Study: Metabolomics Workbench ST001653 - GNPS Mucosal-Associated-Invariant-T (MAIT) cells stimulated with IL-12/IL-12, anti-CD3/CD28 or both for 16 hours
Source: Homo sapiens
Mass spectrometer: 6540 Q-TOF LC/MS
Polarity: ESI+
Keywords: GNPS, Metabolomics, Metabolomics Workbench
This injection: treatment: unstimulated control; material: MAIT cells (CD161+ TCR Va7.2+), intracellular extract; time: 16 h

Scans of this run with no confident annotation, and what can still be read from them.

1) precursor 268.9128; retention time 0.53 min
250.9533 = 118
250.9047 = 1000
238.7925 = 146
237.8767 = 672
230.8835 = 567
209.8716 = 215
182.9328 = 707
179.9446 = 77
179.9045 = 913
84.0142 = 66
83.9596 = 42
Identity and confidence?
Reads as inorganic or metal-containing ion. Confidence 0.65.

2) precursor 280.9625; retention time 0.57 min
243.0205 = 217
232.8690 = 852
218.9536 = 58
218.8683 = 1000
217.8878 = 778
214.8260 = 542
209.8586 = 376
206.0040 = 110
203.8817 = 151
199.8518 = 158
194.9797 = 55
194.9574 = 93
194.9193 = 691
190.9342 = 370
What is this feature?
Reads as inorganic or metal-containing ion. Confidence 0.65.

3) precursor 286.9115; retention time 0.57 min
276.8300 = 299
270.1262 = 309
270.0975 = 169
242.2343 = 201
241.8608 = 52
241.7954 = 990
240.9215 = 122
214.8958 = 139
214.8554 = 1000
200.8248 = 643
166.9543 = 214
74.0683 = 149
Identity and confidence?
Reads as inorganic or metal-containing ion. Confidence 0.65.

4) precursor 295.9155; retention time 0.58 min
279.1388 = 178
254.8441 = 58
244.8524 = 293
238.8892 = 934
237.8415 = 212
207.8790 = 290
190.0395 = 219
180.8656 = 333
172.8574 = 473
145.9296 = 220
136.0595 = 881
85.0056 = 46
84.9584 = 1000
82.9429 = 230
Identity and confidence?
Reads as inorganic or metal-containing ion. Confidence 0.65.

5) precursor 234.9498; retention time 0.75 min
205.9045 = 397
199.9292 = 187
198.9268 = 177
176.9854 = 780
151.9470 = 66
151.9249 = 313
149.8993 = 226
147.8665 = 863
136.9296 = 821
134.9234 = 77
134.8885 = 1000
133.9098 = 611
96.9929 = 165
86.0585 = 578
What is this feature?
Reads as inorganic or metal-containing ion. Confidence 0.65.

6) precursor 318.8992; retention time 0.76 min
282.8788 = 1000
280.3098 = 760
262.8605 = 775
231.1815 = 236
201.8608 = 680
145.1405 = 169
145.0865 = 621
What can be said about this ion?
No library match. No formula scored well. Precursor loses 2 H2O to 282.8788.

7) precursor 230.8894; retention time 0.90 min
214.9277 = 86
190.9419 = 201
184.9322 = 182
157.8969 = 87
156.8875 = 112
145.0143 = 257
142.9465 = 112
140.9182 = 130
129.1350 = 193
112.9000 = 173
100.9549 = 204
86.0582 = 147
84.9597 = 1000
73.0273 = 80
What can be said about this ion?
Reads as inorganic or metal-containing ion. Confidence 0.65.

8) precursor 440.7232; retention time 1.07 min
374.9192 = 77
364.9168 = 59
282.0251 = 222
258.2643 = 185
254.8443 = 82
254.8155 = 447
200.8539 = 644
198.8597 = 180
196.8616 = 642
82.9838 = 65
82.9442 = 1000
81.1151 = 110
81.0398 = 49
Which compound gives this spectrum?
Reads as inorganic or metal-containing ion. Confidence 0.65.
